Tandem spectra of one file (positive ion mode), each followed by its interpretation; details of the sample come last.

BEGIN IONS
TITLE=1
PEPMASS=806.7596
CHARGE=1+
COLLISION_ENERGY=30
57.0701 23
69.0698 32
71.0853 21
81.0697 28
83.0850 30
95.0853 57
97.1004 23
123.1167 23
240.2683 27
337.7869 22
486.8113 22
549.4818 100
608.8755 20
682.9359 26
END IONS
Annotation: Assigned ions: 95.0853 C7H11+, 69.0698 C5H9+. Ion formula probably C51H100NO5+. Likely class: Glycerolipids. Estimated probability 0.77. RT = 1572 s

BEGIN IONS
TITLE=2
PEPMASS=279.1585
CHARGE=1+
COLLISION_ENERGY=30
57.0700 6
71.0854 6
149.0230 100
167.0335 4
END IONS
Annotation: Fragments: 149.0230 C8H5O3+, 71.0854 C5H11+, 57.0700 C4H9+. Tentatively MEHP, CCCCC(CC)COC(=O)c1ccccc1C(=O)O (C16H22O4, [M+H]+). Likely class: Benzene and substituted derivatives. Estimated probability 0.66. RT = 1572 s.
Possible structures for C16H22O4 [M+H]+ (probability): 66% MEHP, CCCCC(CC)COC(=O)c1ccccc1C(=O)O; 4% Octyl hydrogen phthalate, CCCCCCCCOC(=O)c1ccccc1C(=O)O; 30% other

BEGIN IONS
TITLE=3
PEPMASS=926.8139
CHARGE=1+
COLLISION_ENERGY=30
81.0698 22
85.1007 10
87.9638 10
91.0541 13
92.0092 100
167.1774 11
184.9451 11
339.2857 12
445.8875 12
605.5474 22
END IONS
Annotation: Likely formula C59H104O6 ([M+NH4]+, ion C59H108NO6+). Likely class: Glycerolipids. A better scan would help confirm this. Estimated probability 0.91. RT = 1570 s

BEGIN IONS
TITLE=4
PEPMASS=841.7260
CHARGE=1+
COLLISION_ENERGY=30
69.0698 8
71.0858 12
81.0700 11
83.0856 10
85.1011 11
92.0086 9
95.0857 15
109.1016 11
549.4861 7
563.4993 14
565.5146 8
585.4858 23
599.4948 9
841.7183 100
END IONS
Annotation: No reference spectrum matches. Formula: undetermined. Fragments with one fitting formula: 95.0857 C7H11+, 85.1011 C6H13+, 83.0856 C6H11+, 81.0700 C6H9+, 71.0858 C5H11+, 69.0698 C5H9+. RT = 1558 s

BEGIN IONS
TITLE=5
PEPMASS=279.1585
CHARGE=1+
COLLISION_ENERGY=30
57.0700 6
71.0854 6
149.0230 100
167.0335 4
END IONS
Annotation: Fragment formulas: 149.0230 C8H5O3+, 71.0854 C5H11+, 57.0700 C4H9+. Tentatively MEHP, CCCCC(CC)COC(=O)c1ccccc1C(=O)O (C16H22O4, [M+H]+). Likely class: Benzene and substituted derivatives. Estimated probability 0.67. RT = 1558 s.
Possible structures for C16H22O4 [M+H]+ (probability): 67% MEHP, CCCCC(CC)COC(=O)c1ccccc1C(=O)O; 4% Octyl hydrogen phthalate, CCCCCCCCOC(=O)c1ccccc1C(=O)O; 29% other

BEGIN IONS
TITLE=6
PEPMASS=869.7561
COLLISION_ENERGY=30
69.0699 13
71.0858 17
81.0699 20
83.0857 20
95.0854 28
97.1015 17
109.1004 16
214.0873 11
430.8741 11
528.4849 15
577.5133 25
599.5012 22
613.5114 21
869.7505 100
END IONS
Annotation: Likely formula C54H102O6 ([M+Na]+, ion C54H102NaO6+). Likely class: Glycerolipids. A better scan would help confirm this. Estimated probability 0.86. RT = 1574 s

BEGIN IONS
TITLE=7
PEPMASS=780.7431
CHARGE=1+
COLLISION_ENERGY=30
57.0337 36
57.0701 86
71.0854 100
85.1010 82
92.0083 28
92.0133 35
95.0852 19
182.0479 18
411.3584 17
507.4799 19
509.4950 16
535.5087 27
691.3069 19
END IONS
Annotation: Main product ions: 85.1010 C6H13+, 71.0854 C5H11+, 57.0701 C4H9+, 57.0337 C3H5O+. Ion formula probably C49H98NO5+. Estimated probability 0.80. RT = 1564 s

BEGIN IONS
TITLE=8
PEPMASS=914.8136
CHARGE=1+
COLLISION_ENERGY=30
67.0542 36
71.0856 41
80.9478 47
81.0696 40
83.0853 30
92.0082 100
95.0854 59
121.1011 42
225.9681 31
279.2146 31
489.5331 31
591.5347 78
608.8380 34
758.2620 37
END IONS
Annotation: Ion formula C58H108NO6+; adduct and structure open. A better scan would help confirm this. RT = 1573 s

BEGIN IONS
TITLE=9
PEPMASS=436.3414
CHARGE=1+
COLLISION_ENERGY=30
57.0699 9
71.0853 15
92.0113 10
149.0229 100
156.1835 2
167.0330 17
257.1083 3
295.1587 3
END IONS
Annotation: Peaks explained: 167.0330 C8H7O4+, 149.0229 C8H5O3+, 71.0853 C5H11+, 57.0699 C4H9+. Likely formula C26H42O4 ([M+NH4]+, ion C26H46NO4+). Likely class: Benzene and substituted derivatives. Estimated probability 0.92. RT = 1568 s.
Possible structures for C26H42O4 [M+NH4]+ (probability): 11% Dinonyl phthalate, CCCCCCCCCOC(=O)c1ccccc1C(=O)OCCCCCCCCC; 5% Octyl decyl phthalate, CCCCCCCCCCOC(=O)c1ccccc1C(=O)OCCCCCCCC; 4% 1-O-heptyl 2-O-undecyl benzene-1,2-dicarboxylate, CCCCCCCCCCCOC(=O)c1ccccc1C(=O)OCCCCCCC; 3% bis(2-ethylheptyl) benzene-1,2-dicarboxylate, CCCCCC(CC)COC(=O)c1ccccc1C(=O)OCC(CC)CCCCC; 77% other

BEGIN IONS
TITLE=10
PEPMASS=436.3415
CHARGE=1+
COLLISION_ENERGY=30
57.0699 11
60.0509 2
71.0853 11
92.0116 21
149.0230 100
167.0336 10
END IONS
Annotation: Fragments: 149.0230 C8H5O3+, 71.0853 C5H11+. Likely formula C26H42O4 ([M+NH4]+, ion C26H46NO4+). Likely class: Benzene and substituted derivatives. Estimated probability 0.91. RT = 1575 s.
Possible structures for C26H42O4 [M+NH4]+ (probability): 11% Dinonyl phthalate, CCCCCCCCCOC(=O)c1ccccc1C(=O)OCCCCCCCCC; 5% Octyl decyl phthalate, CCCCCCCCCCOC(=O)c1ccccc1C(=O)OCCCCCCCC; 4% 1-O-heptyl 2-O-undecyl benzene-1,2-dicarboxylate, CCCCCCCCCCCOC(=O)c1ccccc1C(=O)OCCCCCCC; 3% bis(2-ethylheptyl) benzene-1,2-dicarboxylate, CCCCCC(CC)COC(=O)c1ccccc1C(=O)OCC(CC)CCCCC; 77% other

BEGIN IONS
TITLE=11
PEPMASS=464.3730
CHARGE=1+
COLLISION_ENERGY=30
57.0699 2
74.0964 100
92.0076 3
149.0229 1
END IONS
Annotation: Ion formula probably C28H50NO4+. Estimated probability 0.78. RT = 1574 s

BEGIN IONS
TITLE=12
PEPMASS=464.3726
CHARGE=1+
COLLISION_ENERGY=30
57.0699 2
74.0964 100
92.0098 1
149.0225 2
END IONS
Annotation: Ion formula probably C28H50NO4+. Estimated probability 0.78. RT = 1567 s

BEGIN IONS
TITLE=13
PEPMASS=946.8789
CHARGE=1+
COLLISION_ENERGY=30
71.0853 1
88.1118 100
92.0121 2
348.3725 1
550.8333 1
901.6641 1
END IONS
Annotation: Ion formula probably C60H116NO6+. Likely class: Glycerolipids. Estimated probability 0.82. RT = 1575 s

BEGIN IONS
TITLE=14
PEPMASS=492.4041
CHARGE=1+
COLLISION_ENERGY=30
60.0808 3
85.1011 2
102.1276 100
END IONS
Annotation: Ion formula probably C30H54NO4+. Estimated probability 0.81. RT = 1568 s

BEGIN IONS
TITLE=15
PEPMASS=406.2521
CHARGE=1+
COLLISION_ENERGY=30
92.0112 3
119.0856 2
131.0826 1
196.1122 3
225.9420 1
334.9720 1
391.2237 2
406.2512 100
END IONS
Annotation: Ion formula C30H32N+; adduct and structure open. A better scan would help confirm this. RT = 1565 s

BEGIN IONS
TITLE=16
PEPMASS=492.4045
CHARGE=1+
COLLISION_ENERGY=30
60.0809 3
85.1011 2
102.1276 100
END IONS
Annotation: Ion formula probably C30H54NO4+. Estimated probability 0.81. RT = 1575 s

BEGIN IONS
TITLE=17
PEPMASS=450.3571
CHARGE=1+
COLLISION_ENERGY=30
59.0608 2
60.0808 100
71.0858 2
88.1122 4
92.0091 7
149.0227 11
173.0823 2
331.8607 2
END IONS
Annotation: Ion formula C27H48NO4+; adduct and structure open. A better scan would help confirm this. Estimated probability 0.95. RT = 1569 s

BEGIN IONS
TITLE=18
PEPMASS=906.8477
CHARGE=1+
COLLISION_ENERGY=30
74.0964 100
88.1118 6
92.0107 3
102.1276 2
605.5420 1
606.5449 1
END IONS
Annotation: Ion formula probably C57H112NO6+. Likely class: Glycerolipids. Estimated probability 0.84. RT = 1566 s

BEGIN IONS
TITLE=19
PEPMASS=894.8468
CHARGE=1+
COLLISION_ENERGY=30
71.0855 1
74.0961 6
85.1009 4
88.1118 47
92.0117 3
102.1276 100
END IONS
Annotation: Ion formula probably C56H112NO6+. Estimated probability 0.78. RT = 1560 s

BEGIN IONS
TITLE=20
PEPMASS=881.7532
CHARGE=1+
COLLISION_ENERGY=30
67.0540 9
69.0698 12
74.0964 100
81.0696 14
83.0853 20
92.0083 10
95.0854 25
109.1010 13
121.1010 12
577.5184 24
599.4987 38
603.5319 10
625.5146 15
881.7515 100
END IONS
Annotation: Ion formula C55H102NaO6+; adduct and structure open. Likely class: Glycerolipids. A better scan would help confirm this. Estimated probability 0.94. RT = 1575 s

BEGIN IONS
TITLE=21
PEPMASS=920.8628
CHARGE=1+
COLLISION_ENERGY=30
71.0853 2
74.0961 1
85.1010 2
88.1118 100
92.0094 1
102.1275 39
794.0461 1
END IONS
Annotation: Ion formula probably C58H114NO6+. Estimated probability 0.84. RT = 1560 s

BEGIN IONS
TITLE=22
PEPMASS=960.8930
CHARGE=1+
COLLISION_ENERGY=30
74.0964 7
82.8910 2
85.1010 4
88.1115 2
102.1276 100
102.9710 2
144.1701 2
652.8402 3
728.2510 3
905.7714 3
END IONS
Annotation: Ion formula probably C61H118NO6+. Estimated probability 0.59. RT = 1565 s

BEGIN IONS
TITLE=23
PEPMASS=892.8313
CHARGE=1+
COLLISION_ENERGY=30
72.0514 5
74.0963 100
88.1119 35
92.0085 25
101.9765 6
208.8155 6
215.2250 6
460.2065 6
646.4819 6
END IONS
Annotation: Ion formula probably C56H110NO6+. Likely class: Glycerolipids. Estimated probability 0.84. RT = 1562 s

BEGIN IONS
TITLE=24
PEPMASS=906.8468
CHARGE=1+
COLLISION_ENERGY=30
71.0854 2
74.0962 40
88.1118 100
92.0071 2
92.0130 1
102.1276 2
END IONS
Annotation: Ion formula probably C57H112NO6+. Estimated probability 0.83. RT = 1559 s

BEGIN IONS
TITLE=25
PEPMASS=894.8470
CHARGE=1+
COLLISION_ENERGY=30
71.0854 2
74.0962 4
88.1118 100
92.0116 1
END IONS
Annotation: Ion formula probably C56H112NO6+. Estimated probability 0.84. RT = 1568 s

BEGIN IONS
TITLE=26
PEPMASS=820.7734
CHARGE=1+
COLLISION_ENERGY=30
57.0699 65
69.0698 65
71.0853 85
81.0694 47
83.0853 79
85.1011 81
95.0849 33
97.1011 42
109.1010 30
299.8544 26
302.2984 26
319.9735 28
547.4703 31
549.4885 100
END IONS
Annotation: Assigned ions: 85.1011 C6H13+, 71.0853 C5H11+. Ion formula probably C52H102NO5+. Estimated probability 0.77. RT = 1570 s

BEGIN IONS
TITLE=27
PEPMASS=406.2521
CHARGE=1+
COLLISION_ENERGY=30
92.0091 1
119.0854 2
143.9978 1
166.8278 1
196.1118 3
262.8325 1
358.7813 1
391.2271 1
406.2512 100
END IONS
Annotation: Main product ions: 196.1118 C14H14N+, 119.0854 C9H11+. Tentatively diAMS, CC(C)(c1ccccc1)c1ccc(Nc2ccc(C(C)(C)c3ccccc3)cc2)cc1 (C30H31N, [M+H]+). RT = 1572 s

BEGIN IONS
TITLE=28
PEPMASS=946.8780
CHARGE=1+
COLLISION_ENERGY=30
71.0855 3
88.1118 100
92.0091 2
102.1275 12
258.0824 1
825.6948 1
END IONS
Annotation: Ion formula probably C60H116NO6+. Estimated probability 0.83. RT = 1562 s

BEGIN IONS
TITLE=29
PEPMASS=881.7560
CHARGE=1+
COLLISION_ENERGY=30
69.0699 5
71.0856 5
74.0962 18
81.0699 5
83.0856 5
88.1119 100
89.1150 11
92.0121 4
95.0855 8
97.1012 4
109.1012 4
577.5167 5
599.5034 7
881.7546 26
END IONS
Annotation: Ion formula probably C55H102NaO6+. Some main peaks are unassigned, so the spectrum may be mixed. RT = 1561 s

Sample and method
Sample origin: Mus musculus
MS platform: Thermo Q Exactive Orbitrap
This injection: dose: 100 uM; strain: 3T3-L1; time: 96 h; treatment: branched-chain fatty acid mix (iso-FA 16:0, iso-FA 17:0, anteiso-FA 17:0); material: differentiated adipocytes (cultured cells); genotype: wild type
Dataset: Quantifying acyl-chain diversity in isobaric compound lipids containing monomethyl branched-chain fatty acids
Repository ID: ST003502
